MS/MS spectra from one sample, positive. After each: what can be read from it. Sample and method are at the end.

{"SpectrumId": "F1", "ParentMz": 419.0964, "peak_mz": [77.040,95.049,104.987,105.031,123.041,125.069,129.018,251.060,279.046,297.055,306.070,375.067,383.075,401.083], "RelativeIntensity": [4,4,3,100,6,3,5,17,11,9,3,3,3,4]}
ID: Tentative composition C20H19O10+. A better scan would help confirm this. Some main peaks are unassigned, so the spectrum may be mixed. tR 208 s.

{"SpectrumId": "F2", "ParentMz": 247.0954, "peak_mz": [129.070,131.048,132.052,133.062,142.953,159.040,177.054,189.053,189.108,190.055,191.065,197.099,229.084,247.097], "RelativeIntensity": [1,35,1,3,1,2,2,100,1,10,2,2,2,44], "assignment": ["","C9H7O+","","","","","","C11H9O3+ loss of C3H6O","","","","","","precursor"]}
ID: Tentatively 7-methoxy-8-(3-oxobutyl)chromen-2-one, COc1ccc2ccc(=O)oc2c1CCC(C)=O or a related isomer (C14H14O4, [M+H]+). tR 225 s.
Candidates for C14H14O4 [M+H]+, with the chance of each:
- 7-methoxy-8-(3-oxobutyl)chromen-2-one, COc1ccc2ccc(=O)oc2c1CCC(C)=O: 0.42
- none of these: 0.58

{"SpectrumId": "F3", "ParentMz": 298.1419, "peak_mz": [93.068,119.047,121.061,147.004,147.044,152.104,214.007,214.048,237.025,278.146,279.075,283.182,287.128,298.144], "RelativeIntensity": [5,9,20,4,52,4,4,5,4,6,5,4,5,100], "assignment": ["C7H9+","","","","C9H7O2+","","","C12H8NO3+ loss of C6H12","","","","","","precursor"]}
ID: The ion is C18H20NO3+. A better scan would help confirm this. tR 210 s.

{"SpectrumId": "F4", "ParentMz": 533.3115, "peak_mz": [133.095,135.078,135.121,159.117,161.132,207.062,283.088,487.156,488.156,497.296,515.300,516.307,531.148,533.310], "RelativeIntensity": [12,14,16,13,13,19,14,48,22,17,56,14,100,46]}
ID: Precursor loses H2O to 515.300. Low-mass fragments fit 159.117 C12H15+. tR 218 s.

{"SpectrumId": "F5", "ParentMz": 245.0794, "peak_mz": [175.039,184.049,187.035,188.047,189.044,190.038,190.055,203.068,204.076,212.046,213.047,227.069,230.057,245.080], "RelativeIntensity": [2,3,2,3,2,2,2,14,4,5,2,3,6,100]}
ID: The ion is C14H13O4+. A better scan would help confirm this. tR 233 s.

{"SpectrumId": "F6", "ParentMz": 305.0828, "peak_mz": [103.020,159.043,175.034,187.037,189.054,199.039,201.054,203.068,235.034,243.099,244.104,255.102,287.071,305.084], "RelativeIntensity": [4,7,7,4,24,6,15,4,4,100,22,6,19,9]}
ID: Precursor loses H2O to 287.071. Formula candidates: C10H18N4O3PS+ (score 0.20, explains 83%). tR 210 s.

{"SpectrumId": "F7", "ParentMz": 344.1843, "peak_mz": [105.033,121.062,144.984,159.080,187.112,203.094,205.122,240.068,262.764,268.115,280.106,308.164,326.175,327.179], "RelativeIntensity": [62,45,15,12,35,12,30,13,13,17,18,100,43,30], "assignment": ["C7H5O+","","","C11H11O+","C13H15O+","","C13H17O2+","","","","","C20H22NO2+ loss of 2 H2O","C20H24NO3+ loss of H2O",""]}
ID: Tentative composition C20H26NO4+. tR 222 s.

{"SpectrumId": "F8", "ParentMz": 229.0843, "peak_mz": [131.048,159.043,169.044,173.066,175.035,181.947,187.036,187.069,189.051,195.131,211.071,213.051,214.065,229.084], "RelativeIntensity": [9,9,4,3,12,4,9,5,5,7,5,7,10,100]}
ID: The ion is C14H13O3+. A better scan would help confirm this. tR 211 s.

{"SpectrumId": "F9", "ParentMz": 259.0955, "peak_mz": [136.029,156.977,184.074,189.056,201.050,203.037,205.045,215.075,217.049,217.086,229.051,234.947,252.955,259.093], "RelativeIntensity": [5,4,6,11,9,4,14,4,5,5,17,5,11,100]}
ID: Precursor loses C2H2O to 217.086, C3H6 to 217.049. tR 215 s.

{"SpectrumId": "F10", "ParentMz": 344.1841, "peak_mz": [105.032,121.063,137.098,174.072,187.110,205.124,266.116,286.114,295.107,299.048,308.163,309.171,326.171,327.173], "RelativeIntensity": [98,23,7,7,41,20,7,11,7,7,100,32,85,25], "assignment": ["C7H5O+","","","","C13H15O+","","C17H16NO2+ loss of C3H10O2","","","","C20H22NO2+ loss of 2 H2O","","",""]}
ID: The ion is C20H26NO4+. A better scan would help confirm this. tR 221 s.

{"SpectrumId": "F11", "ParentMz": 247.0952, "peak_mz": [131.048,132.051,133.099,159.042,161.057,189.053,190.021,190.058,190.117,191.050,229.106,247.095], "RelativeIntensity": [34,1,1,6,2,100,1,13,1,1,1,59], "assignment": ["C9H7O+","","","","","C11H9O3+ loss of C3H6O","","","","","","precursor"]}
ID: Tentatively 7-methoxy-8-(3-oxobutyl)chromen-2-one, COc1ccc2ccc(=O)oc2c1CCC(C)=O or a related isomer (C14H14O4, [M+H]+). tR 224 s.
Candidates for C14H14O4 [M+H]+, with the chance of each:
- 7-methoxy-8-(3-oxobutyl)chromen-2-one, COc1ccc2ccc(=O)oc2c1CCC(C)=O: 0.42
- none of these: 0.58

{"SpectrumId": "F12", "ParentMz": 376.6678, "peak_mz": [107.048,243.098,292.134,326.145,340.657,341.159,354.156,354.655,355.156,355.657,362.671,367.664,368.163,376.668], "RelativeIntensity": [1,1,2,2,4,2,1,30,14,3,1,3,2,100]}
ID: Likely inorganic or metal-containing ion. A better scan would help confirm this. tR 216 s.

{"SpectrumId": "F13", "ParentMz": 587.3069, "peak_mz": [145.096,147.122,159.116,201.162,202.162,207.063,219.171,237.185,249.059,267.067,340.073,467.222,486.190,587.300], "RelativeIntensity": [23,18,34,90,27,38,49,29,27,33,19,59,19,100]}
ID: Tentative composition C29H47O12+. A better scan would help confirm this. Some main peaks are unassigned, so the spectrum may be mixed. tR 231 s.

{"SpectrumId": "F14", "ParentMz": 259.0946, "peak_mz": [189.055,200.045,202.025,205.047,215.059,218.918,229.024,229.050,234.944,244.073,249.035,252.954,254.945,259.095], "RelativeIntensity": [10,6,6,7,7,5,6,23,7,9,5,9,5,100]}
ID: The ion is C15H15O4+. A better scan would help confirm this. tR 221 s.

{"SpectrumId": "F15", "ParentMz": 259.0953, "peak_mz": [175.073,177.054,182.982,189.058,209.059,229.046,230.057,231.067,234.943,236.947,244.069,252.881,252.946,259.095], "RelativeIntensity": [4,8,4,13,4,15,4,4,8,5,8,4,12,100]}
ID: The ion is C15H15O4+. A better scan would help confirm this. tR 213 s.

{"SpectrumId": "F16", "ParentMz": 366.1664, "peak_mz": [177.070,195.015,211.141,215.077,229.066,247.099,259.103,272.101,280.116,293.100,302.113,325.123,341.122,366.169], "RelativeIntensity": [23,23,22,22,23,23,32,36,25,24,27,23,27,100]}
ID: Tentative composition C20H25NNaO4+. This ion alone may not settle the call. tR 222 s.

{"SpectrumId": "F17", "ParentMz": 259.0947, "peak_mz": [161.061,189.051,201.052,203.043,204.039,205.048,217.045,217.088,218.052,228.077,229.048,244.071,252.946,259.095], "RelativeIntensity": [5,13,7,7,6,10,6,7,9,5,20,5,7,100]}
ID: The ion is C15H15O4+. A better scan would help confirm this. tR 214 s.

{"SpectrumId": "F18", "ParentMz": 290.1374, "peak_mz": [172.085,188.067,189.046,202.085,203.067,231.120,233.076,239.092,244.132,254.115,257.032,272.127,273.133,290.138], "RelativeIntensity": [10,7,5,17,4,4,7,10,21,8,5,100,14,29], "assignment": ["","","","C12H12NO2+ loss of C4H8O2","","","","","C15H18NO2+ loss of CH2O2","","","C16H18NO3+ loss of H2O","","precursor"]}
ID: C16H20NO4+; most likely C16H19NO4 as [M+H]+. No structure assigned. A better scan would help confirm this. tR 215 s.

{"SpectrumId": "F19", "ParentMz": 629.2572, "peak_mz": [483.229,497.255,507.230,525.179,525.245,526.244,539.267,567.205,567.255,569.257,608.256,608.744,617.750,629.257], "RelativeIntensity": [21,8,7,9,100,20,6,6,13,6,13,9,6,49], "assignment": ["","","","","","","","","C30H40NaO9+ loss of CH2O3","","","","","precursor"]}
ID: Tentative composition C31H42NaO12+. tR 226 s.

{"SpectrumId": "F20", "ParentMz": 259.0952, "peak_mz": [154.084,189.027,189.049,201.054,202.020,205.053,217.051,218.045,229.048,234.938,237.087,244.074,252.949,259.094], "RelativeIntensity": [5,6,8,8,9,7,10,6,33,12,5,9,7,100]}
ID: Tentative composition C15H15O4+. tR 220 s.

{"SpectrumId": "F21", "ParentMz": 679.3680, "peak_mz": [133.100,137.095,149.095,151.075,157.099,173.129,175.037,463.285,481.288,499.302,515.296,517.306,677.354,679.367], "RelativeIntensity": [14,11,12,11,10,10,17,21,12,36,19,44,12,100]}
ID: Tentative composition C36H55O12+. tR 219 s.

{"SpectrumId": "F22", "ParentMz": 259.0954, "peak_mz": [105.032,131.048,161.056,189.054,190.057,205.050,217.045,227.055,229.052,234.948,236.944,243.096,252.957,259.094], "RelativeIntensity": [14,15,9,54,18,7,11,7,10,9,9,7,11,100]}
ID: Tentative composition C15H15O4+. tR 218 s.

{"SpectrumId": "F23", "ParentMz": 419.0967, "peak_mz": [105.033,106.036,121.105,123.047,136.087,251.055,279.031,297.056,339.152,368.140,379.168,399.173,401.088,417.175], "RelativeIntensity": [100,12,8,23,8,32,9,23,9,8,9,8,10,10], "assignment": ["C7H5O+","","","","","C12H11O6+","","","","","","","C20H17O9+ loss of H2O",""]}
ID: Tentative composition C20H19O10+. A better scan would help confirm this. tR 209 s.

{"SpectrumId": "F24", "ParentMz": 290.1367, "peak_mz": [129.070,200.126,203.069,204.073,205.082,212.043,213.051,227.065,230.056,245.028,245.078,246.082,251.075,263.094], "RelativeIntensity": [4,3,21,4,4,5,3,7,7,3,100,17,7,4], "assignment": ["","","C12H11O3+ loss of C4H9NO","","","","","","","","C14H13O4+ loss of C2H7N","","",""]}
ID: Tentative composition C16H20NO4+. A better scan would help confirm this. tR 230 s.

{"SpectrumId": "F25", "ParentMz": 419.0973, "peak_mz": [105.005,105.033,113.029,145.050,251.053,269.068,279.048,280.058,297.061,304.066,376.116,383.078,401.086,402.095], "RelativeIntensity": [6,100,6,5,11,8,10,5,14,5,5,11,7,7], "assignment": ["","C7H5O+","","C6H9O4+","C12H11O6+","","C13H11O7+","","C13H13O8+","","","C20H15O8+ loss of 2 H2O","C20H17O9+ loss of H2O",""]}
ID: Tentative composition C20H19O10+. tR 228 s.

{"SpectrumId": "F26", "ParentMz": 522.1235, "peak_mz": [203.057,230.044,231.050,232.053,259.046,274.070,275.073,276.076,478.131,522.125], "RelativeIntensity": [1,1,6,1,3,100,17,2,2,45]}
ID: Formula candidates: C23H24NO13+ (score 0.61, explains 100%). Under C23H24NO13+: fragment formulas: 274.070 C14H12NO5+, 231.050 C9H11O7+. tR 223 s.

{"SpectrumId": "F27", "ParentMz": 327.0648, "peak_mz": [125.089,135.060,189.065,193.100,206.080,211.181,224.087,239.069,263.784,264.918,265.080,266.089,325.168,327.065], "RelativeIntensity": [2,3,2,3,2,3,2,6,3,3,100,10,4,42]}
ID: Formula candidates: C13H15N2O6S+ (score 0.34, explains 69%). tR 211 s.

{"SpectrumId": "F28", "ParentMz": 587.3049, "peak_mz": [105.015,127.039,159.113,161.130,201.162,202.167,207.062,219.173,220.177,237.184,267.061,467.224,468.230,587.304], "RelativeIntensity": [11,12,11,22,60,13,9,100,18,36,14,55,18,43], "assignment": ["","C6H7O3+","","","","","","C15H23O+","","C15H25O2+","","C24H35O9+","","precursor"]}
ID: Tentative composition C29H47O12+. A better scan would help confirm this. tR 229 s.

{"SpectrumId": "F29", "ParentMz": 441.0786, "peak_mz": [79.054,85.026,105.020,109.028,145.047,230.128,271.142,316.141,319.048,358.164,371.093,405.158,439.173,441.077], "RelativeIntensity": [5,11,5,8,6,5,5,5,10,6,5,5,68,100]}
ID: The ion is C20H18NaO10+. This ion alone may not settle the call. tR 228 s.

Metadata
Source: Citrus sinensis
Instrument: maXis 4G
Preparation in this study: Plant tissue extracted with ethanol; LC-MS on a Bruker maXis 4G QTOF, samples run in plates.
Strain: Parson Brown
Material: Leaf
Hlb disease rating: 2
Health: Unclassified
Genotype: rootstock: Sour Orange
Data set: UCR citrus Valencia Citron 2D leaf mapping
